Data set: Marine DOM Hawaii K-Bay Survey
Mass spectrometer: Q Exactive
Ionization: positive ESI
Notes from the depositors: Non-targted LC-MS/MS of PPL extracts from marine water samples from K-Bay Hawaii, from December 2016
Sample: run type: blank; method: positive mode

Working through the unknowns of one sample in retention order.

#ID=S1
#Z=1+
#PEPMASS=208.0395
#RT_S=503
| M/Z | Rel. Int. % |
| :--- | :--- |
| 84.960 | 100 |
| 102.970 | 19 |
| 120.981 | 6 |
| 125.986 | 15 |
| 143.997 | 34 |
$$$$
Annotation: Probably not a sample metabolite as such: calcium adduct ion, CaC7H10N3O2+.

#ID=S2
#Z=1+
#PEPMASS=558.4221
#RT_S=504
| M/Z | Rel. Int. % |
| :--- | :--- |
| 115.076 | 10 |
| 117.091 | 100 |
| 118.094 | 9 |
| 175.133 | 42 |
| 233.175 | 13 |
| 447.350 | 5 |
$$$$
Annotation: [M+NH4]+ of C27H56O10; best candidate, uncertain: PPG (9), CC(O)COC(C)COC(C)COC(C)COC(C)COC(C)COC(C)COC(C)COC(C)CO. Class: Organooxygen compounds.
Chance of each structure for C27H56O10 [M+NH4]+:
- 66% PPG (9), CC(O)COC(C)COC(C)COC(C)COC(C)COC(C)COC(C)COC(C)COC(C)CO
- 34% none of these
Peak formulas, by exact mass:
- m/z 115.076 C6H11O2+
- m/z 117.091 C6H13O2+
- m/z 175.133 C9H19O3+
- m/z 233.175 C12H25O4+

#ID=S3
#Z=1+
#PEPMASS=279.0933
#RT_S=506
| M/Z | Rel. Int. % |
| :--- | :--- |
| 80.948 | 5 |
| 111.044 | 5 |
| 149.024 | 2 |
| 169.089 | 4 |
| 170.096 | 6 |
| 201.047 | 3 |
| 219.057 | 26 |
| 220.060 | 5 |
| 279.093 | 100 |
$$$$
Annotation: Ion formula probably C18H16OP+.

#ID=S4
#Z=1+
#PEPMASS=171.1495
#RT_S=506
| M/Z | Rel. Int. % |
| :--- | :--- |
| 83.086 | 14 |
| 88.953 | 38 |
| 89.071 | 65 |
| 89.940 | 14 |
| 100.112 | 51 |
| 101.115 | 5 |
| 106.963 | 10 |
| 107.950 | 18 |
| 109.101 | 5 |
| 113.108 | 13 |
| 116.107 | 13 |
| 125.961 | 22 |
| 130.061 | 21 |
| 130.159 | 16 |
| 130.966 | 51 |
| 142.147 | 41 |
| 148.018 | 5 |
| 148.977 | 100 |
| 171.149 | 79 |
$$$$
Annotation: C9H19N2O+; most likely C9H18N2O as [M+H]+. No structure assigned. Much of the strong signal is not assigned to this ion.

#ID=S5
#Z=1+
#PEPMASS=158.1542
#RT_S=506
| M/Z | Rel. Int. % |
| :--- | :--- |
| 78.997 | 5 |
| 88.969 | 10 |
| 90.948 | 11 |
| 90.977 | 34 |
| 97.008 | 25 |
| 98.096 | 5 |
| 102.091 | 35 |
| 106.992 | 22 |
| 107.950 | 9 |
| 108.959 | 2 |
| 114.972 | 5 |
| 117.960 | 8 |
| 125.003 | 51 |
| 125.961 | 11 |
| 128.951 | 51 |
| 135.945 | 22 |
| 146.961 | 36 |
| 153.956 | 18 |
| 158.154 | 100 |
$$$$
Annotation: Ion formula probably C9H20NO+. Much of the strong signal is not assigned to this ion.

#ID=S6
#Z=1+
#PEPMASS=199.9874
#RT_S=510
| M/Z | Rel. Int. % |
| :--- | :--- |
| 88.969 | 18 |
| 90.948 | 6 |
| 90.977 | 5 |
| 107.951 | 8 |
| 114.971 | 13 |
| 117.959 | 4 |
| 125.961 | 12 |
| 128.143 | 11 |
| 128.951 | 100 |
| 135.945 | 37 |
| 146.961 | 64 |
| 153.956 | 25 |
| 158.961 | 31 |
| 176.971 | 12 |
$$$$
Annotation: Likely inorganic or metal-containing ion.

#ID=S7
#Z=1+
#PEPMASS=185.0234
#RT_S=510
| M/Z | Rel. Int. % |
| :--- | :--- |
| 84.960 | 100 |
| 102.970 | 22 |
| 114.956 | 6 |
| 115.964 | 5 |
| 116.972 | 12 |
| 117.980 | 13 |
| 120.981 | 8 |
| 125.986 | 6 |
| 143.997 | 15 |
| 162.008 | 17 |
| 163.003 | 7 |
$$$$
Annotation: Probably not a sample metabolite as such: calcium adduct ion, CaC5H9N2O3+. This scan alone may not settle the call.

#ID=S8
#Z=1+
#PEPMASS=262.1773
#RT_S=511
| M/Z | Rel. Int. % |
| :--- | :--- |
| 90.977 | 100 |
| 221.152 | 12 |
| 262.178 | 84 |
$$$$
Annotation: Ion formula C14H25NNaO2+; adduct and structure open. This ion alone may not settle the call. Much of the strong signal is not assigned to this ion.

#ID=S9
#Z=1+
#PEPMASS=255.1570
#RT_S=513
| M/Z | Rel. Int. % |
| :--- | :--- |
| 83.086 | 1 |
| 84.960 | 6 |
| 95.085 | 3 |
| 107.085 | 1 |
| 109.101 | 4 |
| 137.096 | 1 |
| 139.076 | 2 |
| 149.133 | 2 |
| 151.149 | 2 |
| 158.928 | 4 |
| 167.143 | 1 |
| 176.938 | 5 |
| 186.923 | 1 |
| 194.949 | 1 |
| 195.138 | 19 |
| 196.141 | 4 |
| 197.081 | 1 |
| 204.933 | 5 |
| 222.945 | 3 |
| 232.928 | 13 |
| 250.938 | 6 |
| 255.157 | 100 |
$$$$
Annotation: No formula scored well. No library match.

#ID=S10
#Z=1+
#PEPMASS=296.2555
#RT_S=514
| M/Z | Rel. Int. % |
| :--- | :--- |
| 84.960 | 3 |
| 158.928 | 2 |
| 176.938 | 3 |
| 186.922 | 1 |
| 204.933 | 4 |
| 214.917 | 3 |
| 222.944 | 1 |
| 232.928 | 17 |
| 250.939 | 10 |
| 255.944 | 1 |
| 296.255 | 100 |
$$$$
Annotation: Likely inorganic or metal-containing ion.

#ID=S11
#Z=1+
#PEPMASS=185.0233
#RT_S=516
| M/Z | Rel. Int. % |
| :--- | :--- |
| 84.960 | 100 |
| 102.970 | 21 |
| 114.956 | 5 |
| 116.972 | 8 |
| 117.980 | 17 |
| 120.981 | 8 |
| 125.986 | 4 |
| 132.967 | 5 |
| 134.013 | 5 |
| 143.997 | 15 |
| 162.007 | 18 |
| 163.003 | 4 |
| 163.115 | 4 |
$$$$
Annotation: Probably not a sample metabolite as such: calcium adduct ion, CaC5H9N2O3+. This scan alone may not settle the call.

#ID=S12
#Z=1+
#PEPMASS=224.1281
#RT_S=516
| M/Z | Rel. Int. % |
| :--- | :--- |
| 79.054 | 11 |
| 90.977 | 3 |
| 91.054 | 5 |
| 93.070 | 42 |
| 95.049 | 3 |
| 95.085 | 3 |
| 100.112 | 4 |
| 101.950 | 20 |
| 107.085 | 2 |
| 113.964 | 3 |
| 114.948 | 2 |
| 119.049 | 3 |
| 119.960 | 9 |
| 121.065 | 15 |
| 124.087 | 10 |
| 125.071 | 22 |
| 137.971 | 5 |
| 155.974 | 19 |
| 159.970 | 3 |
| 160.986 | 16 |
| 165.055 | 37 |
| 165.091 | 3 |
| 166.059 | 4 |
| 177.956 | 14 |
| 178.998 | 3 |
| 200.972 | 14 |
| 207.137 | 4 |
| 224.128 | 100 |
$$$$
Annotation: Ion formula C12H18NO3+; adduct and structure open.

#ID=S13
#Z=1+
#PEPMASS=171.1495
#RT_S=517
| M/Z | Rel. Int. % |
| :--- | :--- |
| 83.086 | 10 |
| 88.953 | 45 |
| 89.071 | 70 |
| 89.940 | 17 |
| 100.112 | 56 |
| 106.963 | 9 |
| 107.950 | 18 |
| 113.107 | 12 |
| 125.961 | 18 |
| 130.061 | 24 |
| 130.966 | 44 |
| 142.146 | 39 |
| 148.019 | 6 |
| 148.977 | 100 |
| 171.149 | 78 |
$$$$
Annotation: C9H19N2O+; most likely C9H18N2O as [M+H]+. No structure assigned.

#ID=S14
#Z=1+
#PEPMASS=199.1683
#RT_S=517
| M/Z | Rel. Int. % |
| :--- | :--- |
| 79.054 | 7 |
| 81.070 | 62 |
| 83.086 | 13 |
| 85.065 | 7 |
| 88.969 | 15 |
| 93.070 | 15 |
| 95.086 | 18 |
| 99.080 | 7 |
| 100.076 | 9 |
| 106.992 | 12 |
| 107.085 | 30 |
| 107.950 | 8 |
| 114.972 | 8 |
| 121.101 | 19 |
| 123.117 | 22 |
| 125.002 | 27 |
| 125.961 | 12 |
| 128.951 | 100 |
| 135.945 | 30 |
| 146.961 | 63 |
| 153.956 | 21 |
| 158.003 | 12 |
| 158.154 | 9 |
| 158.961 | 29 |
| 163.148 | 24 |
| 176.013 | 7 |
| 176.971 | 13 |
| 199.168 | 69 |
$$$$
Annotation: Ion formula probably C12H23O2+. Much of the strong signal is not assigned to this ion.

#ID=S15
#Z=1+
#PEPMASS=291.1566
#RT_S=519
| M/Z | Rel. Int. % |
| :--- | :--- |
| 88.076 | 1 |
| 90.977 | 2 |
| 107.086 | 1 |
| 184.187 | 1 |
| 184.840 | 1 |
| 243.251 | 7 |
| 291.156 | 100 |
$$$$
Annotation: Ion formula C15H24NaO4+; adduct and structure open. This ion alone may not settle the call.

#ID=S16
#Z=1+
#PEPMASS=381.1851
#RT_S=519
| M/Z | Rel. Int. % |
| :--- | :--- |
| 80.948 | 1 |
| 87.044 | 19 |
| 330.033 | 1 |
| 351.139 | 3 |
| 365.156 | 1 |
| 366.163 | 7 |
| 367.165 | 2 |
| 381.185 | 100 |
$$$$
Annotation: Formula candidates: C27H25O2+ 0.73. If C27H25O2+: fragments: 365.156 C26H21O2+, 351.139 C25H19O2+, 87.044 C4H7O2+. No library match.

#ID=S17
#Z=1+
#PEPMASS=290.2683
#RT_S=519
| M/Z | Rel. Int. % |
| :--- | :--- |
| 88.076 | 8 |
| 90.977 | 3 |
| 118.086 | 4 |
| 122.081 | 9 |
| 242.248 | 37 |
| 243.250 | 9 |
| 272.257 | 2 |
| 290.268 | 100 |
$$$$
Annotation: C16H36NO3+; most likely C16H35NO3 as [M+H]+. No structure assigned. Class: Organonitrogen compounds.
Chance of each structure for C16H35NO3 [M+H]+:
- 46% N,N-bis(2-hydroxyethyl)dodecan-1-amine oxide, CCCCCCCCCCCC[N+]([O-])(CCO)CCO
- 54% none of these
Peak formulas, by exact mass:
- m/z 88.076 C4H10NO+
- m/z 118.086 C5H12NO2+
- m/z 122.081 C4H12NO3+
- m/z 242.248 C15H32NO+ (loss of CH4O2)
- m/z 272.257 C16H34NO2+ (loss of H2O)
- m/z 290.268 C16H36NO3+ precursor

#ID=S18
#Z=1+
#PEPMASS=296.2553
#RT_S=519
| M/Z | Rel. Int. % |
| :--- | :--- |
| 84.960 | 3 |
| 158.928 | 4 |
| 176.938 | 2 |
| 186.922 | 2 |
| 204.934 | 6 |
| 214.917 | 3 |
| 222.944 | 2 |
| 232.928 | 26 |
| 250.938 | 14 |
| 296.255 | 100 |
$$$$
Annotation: Likely inorganic or metal-containing ion.

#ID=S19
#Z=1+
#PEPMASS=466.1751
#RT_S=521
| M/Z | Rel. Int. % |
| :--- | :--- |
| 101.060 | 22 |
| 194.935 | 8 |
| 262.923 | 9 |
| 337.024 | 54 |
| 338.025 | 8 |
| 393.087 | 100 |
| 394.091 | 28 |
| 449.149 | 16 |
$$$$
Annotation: Ion formula probably C19H34NO8P2+. This ion alone may not settle the call.
Peak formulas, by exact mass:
- m/z 101.060 C5H9O2+
- m/z 337.024 C11H15O8P2+
- m/z 393.087 C15H23O8P2+ (loss of C4H11N)
- m/z 449.149 C19H31O8P2+ (loss of NH3)
